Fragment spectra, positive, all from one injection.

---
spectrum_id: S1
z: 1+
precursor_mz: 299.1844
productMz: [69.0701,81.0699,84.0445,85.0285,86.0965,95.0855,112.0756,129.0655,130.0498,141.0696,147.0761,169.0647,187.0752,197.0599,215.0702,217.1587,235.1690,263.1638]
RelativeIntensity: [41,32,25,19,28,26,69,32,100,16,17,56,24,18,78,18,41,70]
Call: Neutral losses: 2 H2O to 263.1638, CH2O2 + H2O to 235.1690. Low-mass fragments fit 141.0696 C11H9+, 112.0756 C6H10NO+, 95.0855 C7H11+, 86.0965 C5H12N+, 85.0285 C4H5O2+, 84.0445 C4H6NO+, 81.0699 C6H9+, 69.0701 C5H9+. Possible markers: 86.0965 (leucine or isoleucine immonium), 84.0445 (glutamate or glutamine fragment). Elutes at 257 s.

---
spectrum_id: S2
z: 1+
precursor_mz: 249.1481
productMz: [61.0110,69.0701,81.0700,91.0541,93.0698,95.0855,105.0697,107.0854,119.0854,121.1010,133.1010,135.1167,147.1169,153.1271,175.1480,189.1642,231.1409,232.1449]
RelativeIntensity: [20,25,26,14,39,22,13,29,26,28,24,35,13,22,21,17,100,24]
ann: [null,"C5H9+","C6H9+","C7H7+","C7H9+","C7H11+","C8H9+","C8H11+","C9H11+","C9H13+","C10H13+","C10H15+","C11H15+","C10H17O+ (loss of C5H4O2)","C13H19+ (loss of C2H2O3)",null,null,null]
Call: Ion C15H21O3+, likely [M+H]+ of C15H20O3; structure open. Elutes at 258 s.

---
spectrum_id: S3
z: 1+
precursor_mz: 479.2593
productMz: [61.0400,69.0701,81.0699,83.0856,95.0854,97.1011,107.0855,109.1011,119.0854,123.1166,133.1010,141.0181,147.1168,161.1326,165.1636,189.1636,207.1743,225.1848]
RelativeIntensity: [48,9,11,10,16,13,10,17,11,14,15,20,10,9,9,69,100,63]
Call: Candidate ion formulas, none certain: C21H39N2O10+ (score 0.50, explains 100%). Low-mass fragments fit 165.1636 C12H21+, 161.1326 C12H17+, 147.1168 C11H15+, 133.1010 C10H13+, 123.1166 C9H15+, 119.0854 C9H11+, 109.1011 C8H13+, 107.0855 C8H11+, 97.1011 C7H13+, 95.0854 C7H11+, 83.0856 C6H11+, 81.0699 C6H9+, 69.0701 C5H9+. Elutes at 258 s.

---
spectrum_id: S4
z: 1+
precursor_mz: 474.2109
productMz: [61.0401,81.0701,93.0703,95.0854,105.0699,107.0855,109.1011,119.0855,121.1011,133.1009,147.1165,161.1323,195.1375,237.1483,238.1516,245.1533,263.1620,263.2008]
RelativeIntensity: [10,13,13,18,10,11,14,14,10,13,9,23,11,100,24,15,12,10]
ann: [null,"C6H9+","C7H9+","C7H11+","C8H9+","C8H11+","C8H13+","C9H11+","C9H13+","C10H13+","C11H15+","C12H17+","C12H19O2+","C14H21O3+",null,"C16H21O2+",null,"C17H27O2+"]
Call: Ion formula probably C25H32NO8+. This ion alone may not settle the call. Elutes at 258 s.

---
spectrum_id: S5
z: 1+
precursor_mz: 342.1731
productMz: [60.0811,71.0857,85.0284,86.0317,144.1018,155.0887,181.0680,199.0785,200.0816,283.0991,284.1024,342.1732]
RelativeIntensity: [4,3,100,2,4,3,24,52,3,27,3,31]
ann: [null,null,"C4H5O2+",null,null,null,"C10H13OS+","C10H15O2S+",null,"C14H19O4S+ (loss of C3H9N)",null,"precursor"]
Call: Ion formula probably C17H28NO4S+. A better scan would help confirm this. Elutes at 259 s.

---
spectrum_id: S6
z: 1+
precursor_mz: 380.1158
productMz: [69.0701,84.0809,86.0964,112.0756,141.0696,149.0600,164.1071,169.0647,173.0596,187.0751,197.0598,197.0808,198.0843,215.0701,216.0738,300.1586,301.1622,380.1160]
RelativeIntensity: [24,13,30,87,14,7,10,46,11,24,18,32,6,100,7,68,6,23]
ann: ["C5H9+","C5H10N+","C5H12N+","C6H10NO+","C11H9+","C9H9O2+","C10H14NO+","C12H9O+","C11H9O2+","C12H11O2+","C13H9O2+","C10H13O4+",null,"C13H11O3+",null,"C18H22NO3+ (loss of SO3)",null,"precursor"]
Call: Ion C18H22NO6S+, likely [M+H]+ of C18H21NO6S; structure open. Elutes at 259 s.
Candidates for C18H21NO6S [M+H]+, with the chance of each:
O=C(C=CC=CC=Cc1ccc(OS(=O)(=O)O)c(O)c1)N1CCCCC1 (in silico) (0.05)
O=C(C=CC=CC=Cc1ccc(O)c(OS(=O)(=O)O)c1)N1CCCCC1 (in silico) (0.05)
not listed (0.90)

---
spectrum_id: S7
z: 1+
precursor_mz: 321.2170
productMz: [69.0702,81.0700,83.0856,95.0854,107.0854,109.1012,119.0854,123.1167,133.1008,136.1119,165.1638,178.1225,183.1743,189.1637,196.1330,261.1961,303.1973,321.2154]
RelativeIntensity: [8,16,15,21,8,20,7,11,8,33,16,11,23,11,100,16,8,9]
ann: ["C5H9+","C6H9+","C6H11+","C7H11+","C8H11+","C8H13+","C9H11+","C9H15+","C10H13+","C9H14N+","C12H21+","C11H16NO+","C12H23O+","C14H21+","C11H18NO2+","C16H25N2O+ (loss of C2H4O2)",null,"precursor"]
Call: Ion formula probably C18H29N2O3+. A better scan would help confirm this. Elutes at 259 s.

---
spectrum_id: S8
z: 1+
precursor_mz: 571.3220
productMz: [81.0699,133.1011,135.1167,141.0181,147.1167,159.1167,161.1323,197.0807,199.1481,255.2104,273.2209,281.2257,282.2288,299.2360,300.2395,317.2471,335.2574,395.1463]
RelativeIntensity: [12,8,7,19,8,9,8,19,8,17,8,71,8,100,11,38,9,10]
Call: Candidate ion formulas, none certain: C28H47N2O10+ (score 0.45, explains 96%). Low-mass fragments fit 161.1323 C12H17+, 159.1167 C12H15+, 147.1167 C11H15+, 135.1167 C10H15+, 133.1011 C10H13+, 81.0699 C6H9+. Elutes at 260 s.

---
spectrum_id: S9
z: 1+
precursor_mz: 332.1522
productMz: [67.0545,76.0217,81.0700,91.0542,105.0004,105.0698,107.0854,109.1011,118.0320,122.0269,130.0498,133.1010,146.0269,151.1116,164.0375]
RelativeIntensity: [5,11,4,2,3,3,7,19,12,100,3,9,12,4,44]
ann: ["C5H7+","C2H6NS+","C6H9+",null,null,null,"C8H11+","C8H13+","C4H8NOS+","C3H8NO2S+",null,"C10H13+","C5H8NO2S+",null,"C5H10NO3S+"]
Call: Ion C15H26NO5S+, likely [M+H]+ of C15H25NO5S; structure open. Elutes at 260 s.

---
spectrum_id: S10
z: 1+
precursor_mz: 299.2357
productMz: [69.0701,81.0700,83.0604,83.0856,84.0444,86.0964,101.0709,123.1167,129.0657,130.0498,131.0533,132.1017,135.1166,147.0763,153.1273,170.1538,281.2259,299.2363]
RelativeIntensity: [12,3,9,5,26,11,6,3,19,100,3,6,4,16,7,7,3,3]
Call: Low-mass fragments fit 153.1273 C10H17O+, 86.0964 C5H12N+, 84.0444 C4H6NO+, 83.0604 C4H7N2+, 69.0701 C5H9+. Possible markers: 84.0444 (glutamate or glutamine fragment). Elutes at 261 s.

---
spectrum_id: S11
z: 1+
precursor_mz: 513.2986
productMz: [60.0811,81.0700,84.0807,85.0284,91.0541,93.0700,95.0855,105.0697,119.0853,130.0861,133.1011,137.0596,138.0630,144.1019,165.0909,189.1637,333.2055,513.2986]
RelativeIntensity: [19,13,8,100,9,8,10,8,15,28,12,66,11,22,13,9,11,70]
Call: Candidate ion formulas, none certain: C26H45N2O6S+ (score 0.48, explains 100%). Low-mass fragments fit 144.1019 C7H14NO2+, 133.1011 C10H13+, 130.0861 C6H12NO2+, 119.0853 C9H11+, 105.0697 C8H9+, 95.0855 C7H11+, 93.0700 C7H9+, 91.0541 C7H7+, 85.0284 C4H5O2+, 84.0807 C5H10N+, 81.0700 C6H9+, 60.0811 C3H10N+. Possible markers: 85.0284 (the acylcarnitine marker). Elutes at 262 s.

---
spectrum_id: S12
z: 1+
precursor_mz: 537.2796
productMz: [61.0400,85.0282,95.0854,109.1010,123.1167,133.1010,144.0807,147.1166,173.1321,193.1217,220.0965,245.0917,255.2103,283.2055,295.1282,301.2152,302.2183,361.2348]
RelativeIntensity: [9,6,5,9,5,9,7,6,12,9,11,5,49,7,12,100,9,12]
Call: Candidate ion formulas, none certain: C27H41N2O9+ (score 0.39, explains 96%). Low-mass fragments fit 173.1321 C13H17+, 147.1166 C11H15+, 144.0807 C10H10N+, 133.1010 C10H13+, 123.1167 C9H15+, 109.1010 C8H13+, 85.0282 C4H5O2+. Elutes at 262 s.

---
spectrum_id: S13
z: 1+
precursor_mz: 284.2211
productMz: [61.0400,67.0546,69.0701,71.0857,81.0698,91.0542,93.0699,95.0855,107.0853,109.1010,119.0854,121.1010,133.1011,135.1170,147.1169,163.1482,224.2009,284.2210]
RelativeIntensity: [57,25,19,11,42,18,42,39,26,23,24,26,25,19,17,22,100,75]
ann: [null,"C5H7+","C5H9+","C5H11+","C6H9+","C7H7+","C7H9+","C7H11+","C8H11+","C8H13+","C9H11+","C9H13+","C10H13+","C10H15+","C11H15+","C12H19+","C14H26NO+ (loss of C2H4O2)","precursor"]
Call: Ion formula probably C16H30NO3+. This ion alone may not settle the call. Elutes at 262 s.

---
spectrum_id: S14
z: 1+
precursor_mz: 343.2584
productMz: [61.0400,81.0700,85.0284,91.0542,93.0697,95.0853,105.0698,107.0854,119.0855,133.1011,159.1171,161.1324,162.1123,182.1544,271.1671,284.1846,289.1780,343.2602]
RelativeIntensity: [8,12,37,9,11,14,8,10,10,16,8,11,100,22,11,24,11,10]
ann: [null,"C6H9+","C4H5O2+","C7H7+","C7H9+","C7H11+","C8H9+","C8H11+","C9H11+","C10H13+","C12H15+","C12H17+","C7H16NO3+","C11H20NO+",null,"C15H26NO4+ (loss of C3H9N)",null,"precursor"]
Call: Ion formula probably C18H35N2O4+. Elutes at 263 s.

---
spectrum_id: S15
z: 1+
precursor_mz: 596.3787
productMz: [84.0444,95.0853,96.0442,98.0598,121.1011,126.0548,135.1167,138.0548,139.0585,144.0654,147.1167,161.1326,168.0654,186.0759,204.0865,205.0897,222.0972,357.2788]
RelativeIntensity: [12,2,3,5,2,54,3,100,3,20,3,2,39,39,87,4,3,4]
ann: ["C4H6NO+",null,null,"C5H8NO+",null,"C6H8NO2+",null,"C7H8NO2+",null,"C6H10NO3+",null,null,"C8H10NO3+","C8H12NO4+","C8H14NO5+",null,null,"C24H37O2+"]
Call: [M+H]+ of C32H53NO9; a weak lead is CC(=O)NC1C(OC2CC3C4CCC(C(C)CCC(=O)O)C4(C)CCC3C3(C)CCC(O)CC23)OC(CO)C(O)C1O or something close to it. Elutes at 264 s.
Candidates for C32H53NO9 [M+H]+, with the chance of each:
CC(=O)NC1C(OC2CC3C4CCC(C(C)CCC(=O)O)C4(C)CCC3C3(C)CCC(O)CC23)OC(CO)C(O)C1O (0.11)
CC(=O)NC1C(OC2CCC3(C)C(C2)CC(O)C2C3CCC3(C)C(C(C)CCC(=O)O)CCC23)OC(CO)C(O)C1O (0.08)
CC(=O)NC1C(OC2CC3CC(O)CCC3(C)C3CCC4(C)C(C(C)CCC(=O)O)CCC4C23)OC(CO)C(O)C1O (0.05)
CC(=O)NC1C(OC2CCC3(C)C(CCC4C3CC(O)C3(C)C(C(C)CCC(=O)O)CCC43)C2)OC(CO)C(O)C1O (0.05)
CC(=O)NC1C(OC2CCC3(C)C(C2)C(O)CC2C4CCC(C(C)CCC(=O)O)C4(C)CCC23)OC(CO)C(O)C1O (0.04)
not listed (0.67)

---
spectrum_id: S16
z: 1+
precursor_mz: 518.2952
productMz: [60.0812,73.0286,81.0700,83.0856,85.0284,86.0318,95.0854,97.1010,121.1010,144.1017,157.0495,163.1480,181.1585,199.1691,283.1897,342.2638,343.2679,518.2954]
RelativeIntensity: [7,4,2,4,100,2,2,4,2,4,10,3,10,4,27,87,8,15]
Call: Candidate ion formulas, none certain: C25H44NO10+ (score 0.76, explains 88%). Under C25H44NO10+: main product ions: 342.2638 C19H36NO4+, 283.1897 C16H27O4+, 199.1691 C12H23O2+, 181.1585 C12H21O+, 157.0495 C7H9O4+, 97.1010 C7H13+, 85.0284 C4H5O2+, 73.0286 C3H5O2+. Neutral losses: C6H8O6 to 342.2638. Elutes at 265 s.

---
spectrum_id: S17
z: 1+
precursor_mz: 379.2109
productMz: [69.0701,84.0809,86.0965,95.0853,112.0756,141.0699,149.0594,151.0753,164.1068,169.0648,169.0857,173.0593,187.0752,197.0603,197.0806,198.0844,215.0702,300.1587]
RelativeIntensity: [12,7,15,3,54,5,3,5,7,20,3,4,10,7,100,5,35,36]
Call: Low-mass fragments fit 112.0756 C6H10NO+, 86.0965 C5H12N+, 84.0809 C5H10N+, 69.0701 C5H9+. Elutes at 265 s.

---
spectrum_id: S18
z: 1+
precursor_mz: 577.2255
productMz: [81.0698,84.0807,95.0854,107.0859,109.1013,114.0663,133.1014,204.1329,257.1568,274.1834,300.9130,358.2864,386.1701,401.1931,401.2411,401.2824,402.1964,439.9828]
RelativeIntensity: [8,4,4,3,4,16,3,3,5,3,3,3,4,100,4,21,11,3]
ann: ["C6H9+",null,"C7H11+",null,null,null,null,null,null,null,null,null,null,"C21H30NaO6+",null,null,null,null]
Call: Ion formula probably C27H38NaO12+. Elutes at 266 s.

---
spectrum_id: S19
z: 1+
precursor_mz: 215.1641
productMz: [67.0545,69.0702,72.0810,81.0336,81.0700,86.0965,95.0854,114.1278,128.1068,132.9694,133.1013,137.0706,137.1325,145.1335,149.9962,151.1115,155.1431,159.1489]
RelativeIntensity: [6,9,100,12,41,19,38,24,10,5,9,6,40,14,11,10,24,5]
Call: Neutral losses: C2H4O2 to 155.1431. Low-mass fragments fit 155.1431 C10H19O+, 145.1335 C7H17N2O+, 137.1325 C10H17+, 95.0854 C7H11+, 81.0700 C6H9+, 69.0702 C5H9+, 67.0545 C5H7+. Elutes at 267 s.

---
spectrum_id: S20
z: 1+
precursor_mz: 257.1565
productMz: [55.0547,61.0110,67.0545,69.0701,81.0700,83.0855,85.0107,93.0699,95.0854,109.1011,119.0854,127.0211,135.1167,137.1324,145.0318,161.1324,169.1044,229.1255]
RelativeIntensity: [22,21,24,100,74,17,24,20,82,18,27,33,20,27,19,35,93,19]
ann: ["C4H7+","C2H5S+","C5H7+","C5H9+","C6H9+","C6H11+","C4H5S+","C7H9+","C7H11+","C8H13+","C9H11+","C6H7OS+","C10H15+","C10H17+","C6H9O2S+","C12H17+ (loss of C2H8O2S)","C10H17S+ (loss of C4H8O2)","C12H21O2S+ (loss of C2H4)"]
Call: Ion formula probably C14H25O2S+. Elutes at 267 s.

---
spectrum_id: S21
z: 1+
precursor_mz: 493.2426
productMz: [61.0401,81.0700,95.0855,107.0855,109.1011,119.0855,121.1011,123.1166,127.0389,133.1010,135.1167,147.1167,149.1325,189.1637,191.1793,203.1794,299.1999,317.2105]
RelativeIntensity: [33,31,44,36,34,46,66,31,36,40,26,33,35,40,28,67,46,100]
ann: [null,"C6H9+","C7H11+","C8H11+","C8H13+","C9H11+","C9H13+","C9H15+","C6H7O3+","C10H13+","C10H15+","C11H15+","C11H17+","C14H21+","C14H23+","C15H23+","C20H27O2+","C20H29O3+"]
Call: Ion formula probably C26H37O9+. Elutes at 268 s.

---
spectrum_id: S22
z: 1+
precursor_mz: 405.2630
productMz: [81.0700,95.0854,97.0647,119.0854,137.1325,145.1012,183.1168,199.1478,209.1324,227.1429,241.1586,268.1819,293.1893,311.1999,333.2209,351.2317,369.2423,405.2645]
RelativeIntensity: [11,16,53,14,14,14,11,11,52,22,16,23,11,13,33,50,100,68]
ann: ["C6H9+","C7H11+","C6H9O+","C9H11+","C10H17+","C11H13+","C14H15+","C15H19+","C16H17+","C16H19O+","C17H21O+","C19H24O+•","C21H25O+","C21H27O2+ (loss of C3H10O3)","C24H29O+ (loss of H8O4)","C24H31O2+ (loss of 3 H2O)","C24H33O3+ (loss of 2 H2O)","precursor"]
Call: [M+H]+ of C24H36O5; a weak lead is 7alpha,12alpha-dihydroxy-3-oxochol-4-en-24-oate, CC(CCC(=O)O)C1CCC2C3C(O)CC4=CC(=O)CCC4(C)C3CC(O)C12C or something close to it. Class: Steroids and steroid derivatives. Elutes at 268 s.
Candidates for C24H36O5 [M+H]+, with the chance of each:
7alpha,12alpha-dihydroxy-3-oxochol-4-en-24-oate, CC(CCC(=O)O)C1CCC2C3C(O)CC4=CC(=O)CCC4(C)C3CC(O)C12C (0.36)
3alpha,12alpha-Dihydroxy-6-oxo-5beta-chol-7-en-24-oic Acid, CC(CCC(=O)O)C1CCC2C3=CC(=O)C4CC(O)CCC4(C)C3CC(O)C21C (0.12)
not listed (0.52)

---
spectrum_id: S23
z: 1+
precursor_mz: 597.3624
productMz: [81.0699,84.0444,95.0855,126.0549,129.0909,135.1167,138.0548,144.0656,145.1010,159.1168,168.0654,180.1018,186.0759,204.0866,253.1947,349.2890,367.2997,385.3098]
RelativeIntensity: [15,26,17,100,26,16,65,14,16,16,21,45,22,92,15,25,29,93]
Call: Ion formula probably C32H53O10+. Much of the strong signal is not assigned to this ion. Elutes at 268 s.

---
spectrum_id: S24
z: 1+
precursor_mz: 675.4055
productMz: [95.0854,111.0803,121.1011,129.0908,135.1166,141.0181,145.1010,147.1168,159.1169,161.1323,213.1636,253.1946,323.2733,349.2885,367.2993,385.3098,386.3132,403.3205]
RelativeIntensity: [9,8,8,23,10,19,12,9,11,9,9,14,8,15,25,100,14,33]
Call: Candidate ion formulas, none certain: C33H59N2O12+ (score 0.13, explains 100%). Low-mass fragments fit 161.1323 C12H17+, 159.1169 C12H15+, 147.1168 C11H15+, 145.1010 C11H13+, 135.1166 C10H15+, 121.1011 C9H13+, 111.0803 C7H11O+, 95.0854 C7H11+. Elutes at 268 s.

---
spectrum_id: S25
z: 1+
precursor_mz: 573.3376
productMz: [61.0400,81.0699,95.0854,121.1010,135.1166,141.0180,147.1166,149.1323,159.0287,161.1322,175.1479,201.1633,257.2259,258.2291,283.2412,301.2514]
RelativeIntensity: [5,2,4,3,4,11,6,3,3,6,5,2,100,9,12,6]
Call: Candidate ion formulas, none certain: C28H49N2O10+ (score 0.34, explains 100%). Low-mass fragments fit 161.1322 C12H17+, 147.1166 C11H15+. Elutes at 269 s.

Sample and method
Source: Homo sapiens
Instrument: Q Exactive
Material: urine
Method: C18 RP-UHPLC, positive mode, Q Exactive
Clinical group: no diabetes, overweight
Project: IIN - Seed Urine Data
Accession: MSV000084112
